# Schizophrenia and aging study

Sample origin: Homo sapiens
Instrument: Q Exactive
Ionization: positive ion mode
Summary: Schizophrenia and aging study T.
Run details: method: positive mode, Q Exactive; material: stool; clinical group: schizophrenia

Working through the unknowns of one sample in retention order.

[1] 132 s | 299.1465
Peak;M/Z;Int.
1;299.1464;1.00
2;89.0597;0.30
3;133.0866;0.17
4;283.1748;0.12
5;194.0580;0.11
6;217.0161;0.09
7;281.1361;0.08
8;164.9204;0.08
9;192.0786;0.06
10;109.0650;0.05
Mass differences fit H2O to 281.1361. Low-mass fragments fit 109.0650 C7H9O+, 89.0597 C4H9O2+. Commonly read as 89.0597 (polyethylene glycol unit), though other structures fit.

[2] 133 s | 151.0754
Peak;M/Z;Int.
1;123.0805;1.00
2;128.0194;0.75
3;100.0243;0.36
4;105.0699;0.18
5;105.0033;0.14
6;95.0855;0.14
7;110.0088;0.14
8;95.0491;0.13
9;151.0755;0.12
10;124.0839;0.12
Composition C9H11O2+; not identified further. Some main peaks are unassigned, so the spectrum may be mixed.

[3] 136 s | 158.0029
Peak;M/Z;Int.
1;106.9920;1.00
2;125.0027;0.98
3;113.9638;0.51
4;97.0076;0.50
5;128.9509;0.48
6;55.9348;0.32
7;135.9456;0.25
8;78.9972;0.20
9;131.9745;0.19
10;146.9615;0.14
Probably not a sample metabolite as such: iron adduct ion, FeC5H10O2+. A better scan would help confirm this. Confidence 0.95.

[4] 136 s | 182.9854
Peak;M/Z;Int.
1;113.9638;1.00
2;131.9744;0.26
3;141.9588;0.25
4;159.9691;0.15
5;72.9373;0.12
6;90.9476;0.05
Reads as inorganic or metal-containing ion. Confidence 0.80.

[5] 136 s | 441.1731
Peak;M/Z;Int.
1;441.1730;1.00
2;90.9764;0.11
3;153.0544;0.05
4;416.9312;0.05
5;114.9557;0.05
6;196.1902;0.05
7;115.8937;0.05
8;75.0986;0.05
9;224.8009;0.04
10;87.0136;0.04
Composition C19H30NaO10+; not identified further. A better scan would help confirm this.

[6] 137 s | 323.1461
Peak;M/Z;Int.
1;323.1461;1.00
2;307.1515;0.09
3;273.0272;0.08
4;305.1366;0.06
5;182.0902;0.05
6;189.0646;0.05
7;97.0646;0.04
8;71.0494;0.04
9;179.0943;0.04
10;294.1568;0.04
Ion formula probably C15H24NaO6+.

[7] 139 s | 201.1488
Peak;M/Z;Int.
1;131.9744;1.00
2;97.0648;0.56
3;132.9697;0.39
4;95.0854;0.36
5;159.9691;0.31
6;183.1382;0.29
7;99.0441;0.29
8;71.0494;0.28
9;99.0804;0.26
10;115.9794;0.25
C11H21O3+; most likely C11H20O3 as [M+H]+. No structure assigned. Some main peaks are unassigned, so the spectrum may be mixed.

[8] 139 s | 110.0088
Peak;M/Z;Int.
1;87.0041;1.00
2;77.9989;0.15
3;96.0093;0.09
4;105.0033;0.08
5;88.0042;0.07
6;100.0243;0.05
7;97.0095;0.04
Probably not a sample metabolite as such: magnesium adduct ion, MgC3H4NO2+. Confidence 0.94.

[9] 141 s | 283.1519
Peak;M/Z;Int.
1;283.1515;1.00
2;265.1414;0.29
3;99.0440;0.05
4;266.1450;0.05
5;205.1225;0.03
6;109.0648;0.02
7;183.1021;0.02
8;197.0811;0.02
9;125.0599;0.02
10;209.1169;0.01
C13H24NaO5+; most likely C13H24O5 as [M+Na]+. No structure assigned. Confidence 0.75.
Peak formulas, by exact mass: 99.0440: C5H7O2+; 109.0648: C7H9O+; 125.0599: C7H9O2+; 183.1021: C10H15O3+; 205.1225: C13H17O2+; 209.1169: C12H17O3+; 265.1414: C13H22NaO4+; 283.1515: C13H24NaO5+ (precursor)

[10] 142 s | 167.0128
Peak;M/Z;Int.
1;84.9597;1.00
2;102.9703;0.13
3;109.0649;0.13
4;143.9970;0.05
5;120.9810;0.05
Reads as inorganic or metal-containing ion. Confidence 0.80.

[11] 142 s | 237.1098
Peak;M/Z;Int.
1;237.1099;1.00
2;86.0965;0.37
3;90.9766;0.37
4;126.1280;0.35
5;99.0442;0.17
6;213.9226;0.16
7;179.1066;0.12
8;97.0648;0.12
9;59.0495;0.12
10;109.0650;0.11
Low-mass fragments fit 109.0650 C7H9O+, 99.0442 C5H7O2+, 97.0648 C6H9O+, 86.0965 C5H12N+, 59.0495 C3H7O+. Commonly read as 86.0965 (leucine or isoleucine immonium), though other structures fit.

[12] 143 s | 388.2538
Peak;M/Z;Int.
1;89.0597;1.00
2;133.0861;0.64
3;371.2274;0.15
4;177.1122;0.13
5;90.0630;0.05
Likely Octaethylene glycol, OCCOCCOCCOCCOCCOCCOCCOCCO (C16H34O9, [M+NH4]+). Class: Organooxygen compounds. Confidence 0.90.
Peak formulas, by exact mass: 89.0597: C4H9O2+; 133.0861: C6H13O3+; 177.1122: C8H17O4+; 371.2274: C16H35O9+
Structure candidates for C16H34O9 [M+NH4]+, most likely first: Octaethylene glycol, OCCOCCOCCOCCOCCOCCOCCOCCO, p=0.90; something else, p=0.10

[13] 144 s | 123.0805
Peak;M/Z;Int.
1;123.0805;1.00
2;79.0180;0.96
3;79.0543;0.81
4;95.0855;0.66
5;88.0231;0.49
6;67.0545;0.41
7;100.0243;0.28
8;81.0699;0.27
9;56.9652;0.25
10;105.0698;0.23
C8H11O+; most likely C8H10O as [M+H]+. No structure assigned. Confidence 0.86.
Peak formulas, by exact mass: 67.0545: C5H7+; 79.0180: C5H3O+; 79.0543: C6H7+; 81.0699: C6H9+; 95.0855: C7H11+; 105.0698: C8H9+; 123.0805: C8H11O+ (precursor)

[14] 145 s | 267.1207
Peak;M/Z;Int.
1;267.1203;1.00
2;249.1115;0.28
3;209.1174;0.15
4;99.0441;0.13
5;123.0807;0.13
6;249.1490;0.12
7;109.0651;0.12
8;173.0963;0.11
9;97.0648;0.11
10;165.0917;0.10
Mass differences fit H2O to 249.1115. Low-mass fragments fit 123.0807 C8H11O+, 109.0651 C7H9O+, 99.0441 C5H7O2+, 97.0648 C6H9O+.

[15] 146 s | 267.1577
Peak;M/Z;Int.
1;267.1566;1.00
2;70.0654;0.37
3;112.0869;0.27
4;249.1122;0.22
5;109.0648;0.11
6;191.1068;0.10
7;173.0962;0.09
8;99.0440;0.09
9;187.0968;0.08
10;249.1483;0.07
Mass differences fit H2O to 249.1483. Low-mass fragments fit 112.0869 C5H10N3+, 109.0648 C7H9O+, 99.0440 C5H7O2+, 70.0654 C4H8N+. Commonly read as 70.0654 (proline immonium), though other structures fit.

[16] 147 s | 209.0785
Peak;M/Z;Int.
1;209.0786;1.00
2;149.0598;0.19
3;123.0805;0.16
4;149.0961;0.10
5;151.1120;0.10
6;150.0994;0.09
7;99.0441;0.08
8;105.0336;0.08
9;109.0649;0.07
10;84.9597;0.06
C9H14NaO4+; most likely C9H14O4 as [M+Na]+. No structure assigned. This ion alone may not settle the call. Confidence 0.79.
Peak formulas, by exact mass: 99.0441: C5H7O2+; 105.0336: C7H5O+; 109.0649: C7H9O+; 123.0805: C8H11O+; 149.0598: C9H9O2+; 209.0786: C9H14NaO4+ (precursor)

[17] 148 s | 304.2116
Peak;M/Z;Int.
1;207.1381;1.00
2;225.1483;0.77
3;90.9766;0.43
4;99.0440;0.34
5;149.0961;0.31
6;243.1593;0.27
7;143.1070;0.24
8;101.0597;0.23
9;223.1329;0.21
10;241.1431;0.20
C15H30NO5+; most likely C15H26O5 as [M+NH4]+. No structure assigned. A better scan would help confirm this. Confidence 0.76.
Peak formulas, by exact mass: 99.0440: C5H7O2+; 101.0597: C5H9O2+; 143.1070: C8H15O2+; 149.0961: C10H13O+; 207.1381: C13H19O2+; 223.1329: C13H19O3+; 225.1483: C13H21O3+; 241.1431: C13H21O4+; 243.1593: C13H23O4+

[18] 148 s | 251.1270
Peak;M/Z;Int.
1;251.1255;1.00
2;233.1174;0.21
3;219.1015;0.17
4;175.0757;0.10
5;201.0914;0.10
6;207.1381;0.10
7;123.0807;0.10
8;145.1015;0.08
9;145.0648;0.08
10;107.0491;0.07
Candidate ion formulas, none certain: C14H19O4+ (score 0.89, explains 84%). The first would be C14H18O4 as [M+H]+. Under C14H19O4+: assigned ions: 233.1174 C14H17O3+, 219.1015 C13H15O3+, 207.1381 C13H19O2+, 201.0914 C13H13O2+, 175.0757 C11H11O2+, 145.1015 C11H13+, 145.0648 C10H9O+, 123.0807 C8H11O+, 107.0491 C7H7O+. Mass differences fit H2O to 233.1174, CH4O to 219.1015, CO2 to 207.1381.

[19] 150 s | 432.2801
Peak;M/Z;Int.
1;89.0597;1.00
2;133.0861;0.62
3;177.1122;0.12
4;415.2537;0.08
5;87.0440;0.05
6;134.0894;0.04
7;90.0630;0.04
Likely Nonaethylene glycol, OCCOCCOCCOCCOCCOCCOCCOCCOCCO (C18H38O10, [M+NH4]+). Confidence 0.88.
Peak formulas, by exact mass: 87.0440: C4H7O2+; 89.0597: C4H9O2+; 133.0861: C6H13O3+; 177.1122: C8H17O4+; 415.2537: C18H39O10+
Structure candidates for C18H38O10 [M+NH4]+, most likely first: Nonaethylene glycol, OCCOCCOCCOCCOCCOCCOCCOCCOCCO, p=0.88; something else, p=0.12

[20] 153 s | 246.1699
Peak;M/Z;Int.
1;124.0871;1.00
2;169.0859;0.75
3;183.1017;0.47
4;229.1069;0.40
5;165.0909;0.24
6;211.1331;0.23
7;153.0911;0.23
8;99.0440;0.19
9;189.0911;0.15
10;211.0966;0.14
Composition C12H24NO4+; not identified further. Confidence 0.95.
Peak formulas, by exact mass: 99.0440: C5H7O2+; 153.0911: C9H13O2+; 165.0909: C10H13O2+; 169.0859: C9H13O3+; 183.1017: C10H15O3+; 211.1331: C12H19O3+

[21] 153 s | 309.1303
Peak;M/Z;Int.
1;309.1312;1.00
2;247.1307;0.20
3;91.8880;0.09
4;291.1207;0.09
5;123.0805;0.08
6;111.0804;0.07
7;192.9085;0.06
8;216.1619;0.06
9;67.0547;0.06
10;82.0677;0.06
Ion formula probably C14H22NaO6+. A better scan would help confirm this. Confidence 0.78.
Peak formulas, by exact mass: 67.0547: C5H7+; 111.0804: C7H11O+; 123.0805: C8H11O+; 247.1307: C13H20NaO3+; 291.1207: C14H20NaO5+; 309.1312: C14H22NaO6+ (precursor)

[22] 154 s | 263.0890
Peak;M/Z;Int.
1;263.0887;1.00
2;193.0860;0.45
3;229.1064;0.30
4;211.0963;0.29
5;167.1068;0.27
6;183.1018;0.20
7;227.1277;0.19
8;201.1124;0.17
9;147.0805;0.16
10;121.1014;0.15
C12H16NaO5+; most likely C12H16O5 as [M+Na]+. No structure assigned. Confidence 0.75.
Peak formulas, by exact mass: 121.1014: C9H13+; 147.0805: C10H11O+; 167.1068: C10H15O2+; 183.1018: C10H15O3+; 193.0860: C11H13O3+; 211.0963: C11H15O4+; 263.0887: C12H16NaO5+ (precursor)

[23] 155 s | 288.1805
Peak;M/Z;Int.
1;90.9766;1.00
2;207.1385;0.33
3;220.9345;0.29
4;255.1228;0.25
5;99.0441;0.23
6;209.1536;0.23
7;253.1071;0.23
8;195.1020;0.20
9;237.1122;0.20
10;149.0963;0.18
Ion formula probably C14H26NO5+. Confidence 0.64.
Peak formulas, by exact mass: 99.0441: C5H7O2+; 149.0963: C10H13O+; 195.1020: C11H15O3+; 207.1385: C13H19O2+; 209.1536: C13H21O2+

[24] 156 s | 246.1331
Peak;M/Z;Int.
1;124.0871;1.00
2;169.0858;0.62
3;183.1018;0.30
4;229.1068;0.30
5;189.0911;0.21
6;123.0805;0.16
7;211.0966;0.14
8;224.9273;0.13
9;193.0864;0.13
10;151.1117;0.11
C11H20NO5+; most likely C11H16O5 as [M+NH4]+. No structure assigned. Confidence 0.93.
Peak formulas, by exact mass: 123.0805: C8H11O+; 151.1117: C10H15O+; 169.0858: C9H13O3+; 183.1018: C10H15O3+; 193.0864: C11H13O3+; 211.0966: C11H15O4+; 229.1068: C11H17O5+

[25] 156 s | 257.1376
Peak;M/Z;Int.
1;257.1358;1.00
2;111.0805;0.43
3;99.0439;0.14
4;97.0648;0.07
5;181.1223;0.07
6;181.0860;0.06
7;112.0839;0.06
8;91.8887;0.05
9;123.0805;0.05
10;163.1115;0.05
Candidate ion formulas, none certain: C13H21O5+ (score 0.81, explains 86%). The first would be C13H20O5 as [M+H]+. Under C13H21O5+: peaks explained: 181.1223 C11H17O2+, 181.0860 C10H13O3+, 163.1115 C11H15O+, 123.0805 C8H11O+, 111.0805 C7H11O+, 99.0439 C5H7O2+, 97.0648 C6H9O+. Mass differences fit C6H10O4 to 111.0805.

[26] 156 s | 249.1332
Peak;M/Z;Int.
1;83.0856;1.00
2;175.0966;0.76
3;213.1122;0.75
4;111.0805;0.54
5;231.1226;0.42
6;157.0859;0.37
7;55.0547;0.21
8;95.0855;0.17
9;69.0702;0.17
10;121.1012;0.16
A weak lead: MG 8:1;O2, C11H20O6, [M+H]+. Confidence 0.56.
Peak formulas, by exact mass: 55.0547: C4H7+; 69.0702: C5H9+; 83.0856: C6H11+; 95.0855: C7H11+; 111.0805: C7H11O+; 121.1012: C9H13+; 157.0859: C8H13O3+; 175.0966: C8H15O4+; 213.1122: C11H17O4+; 231.1226: C11H19O5+

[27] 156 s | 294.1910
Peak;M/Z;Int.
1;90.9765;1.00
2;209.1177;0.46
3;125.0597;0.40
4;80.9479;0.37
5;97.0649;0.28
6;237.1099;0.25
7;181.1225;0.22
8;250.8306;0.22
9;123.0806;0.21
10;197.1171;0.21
Composition C13H28NO6+; not identified further. This ion alone may not settle the call.

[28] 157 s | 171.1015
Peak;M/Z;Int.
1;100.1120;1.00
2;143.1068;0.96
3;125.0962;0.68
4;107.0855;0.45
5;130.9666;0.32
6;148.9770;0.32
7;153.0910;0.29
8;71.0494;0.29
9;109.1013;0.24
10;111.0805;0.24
C9H15O3+; most likely C9H14O3 as [M+H]+. No structure assigned. Confidence 0.94.
Peak formulas, by exact mass: 71.0494: C4H7O+; 107.0855: C8H11+; 109.1013: C8H13+; 111.0805: C7H11O+; 125.0962: C8H13O+; 143.1068: C8H15O2+; 153.0910: C9H13O2+

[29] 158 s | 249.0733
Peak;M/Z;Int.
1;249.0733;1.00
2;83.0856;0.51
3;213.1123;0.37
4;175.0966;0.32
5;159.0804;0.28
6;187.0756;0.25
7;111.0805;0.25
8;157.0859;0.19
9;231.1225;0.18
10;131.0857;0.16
C11H14NaO5+; most likely C11H14O5 as [M+Na]+. No structure assigned. This ion alone may not settle the call. Confidence 0.78.
Peak formulas, by exact mass: 83.0856: C6H11+; 111.0805: C7H11O+; 131.0857: C10H11+; 157.0859: C8H13O3+; 249.0733: C11H14NaO5+ (precursor)

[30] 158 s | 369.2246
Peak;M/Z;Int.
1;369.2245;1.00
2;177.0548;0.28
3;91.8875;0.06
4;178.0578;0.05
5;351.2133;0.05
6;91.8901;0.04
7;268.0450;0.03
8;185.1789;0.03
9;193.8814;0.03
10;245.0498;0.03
Ion formula probably C18H34NaO6+. A better scan would help confirm this.

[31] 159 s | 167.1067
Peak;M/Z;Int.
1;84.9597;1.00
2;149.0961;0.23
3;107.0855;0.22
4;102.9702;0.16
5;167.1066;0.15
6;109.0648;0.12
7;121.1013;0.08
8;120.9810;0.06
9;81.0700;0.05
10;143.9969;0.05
C10H15O2+; most likely C10H14O2 as [M+H]+. No structure assigned. Some main peaks are unassigned, so the spectrum may be mixed.

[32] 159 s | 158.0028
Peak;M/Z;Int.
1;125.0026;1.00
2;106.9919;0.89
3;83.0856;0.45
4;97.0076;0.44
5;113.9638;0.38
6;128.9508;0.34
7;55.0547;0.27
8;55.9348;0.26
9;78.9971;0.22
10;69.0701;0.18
No annotation.

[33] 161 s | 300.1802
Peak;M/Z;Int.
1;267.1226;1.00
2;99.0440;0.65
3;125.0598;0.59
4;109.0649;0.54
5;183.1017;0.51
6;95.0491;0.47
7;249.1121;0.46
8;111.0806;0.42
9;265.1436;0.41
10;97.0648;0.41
Ion formula probably C15H26NO5+. A better scan would help confirm this. Confidence 0.86.
Peak formulas, by exact mass: 95.0491: C6H7O+; 97.0648: C6H9O+; 99.0440: C5H7O2+; 109.0649: C7H9O+; 111.0806: C7H11O+; 125.0598: C7H9O2+; 183.1017: C10H15O3+; 265.1436: C15H21O4+

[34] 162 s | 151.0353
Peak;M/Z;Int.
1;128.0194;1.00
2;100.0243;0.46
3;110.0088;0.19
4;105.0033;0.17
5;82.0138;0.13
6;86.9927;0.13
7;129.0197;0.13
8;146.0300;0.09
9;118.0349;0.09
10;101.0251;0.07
Probably not a sample metabolite as such: magnesium adduct ion, MgC5H7N2O2+. Confidence 0.79.
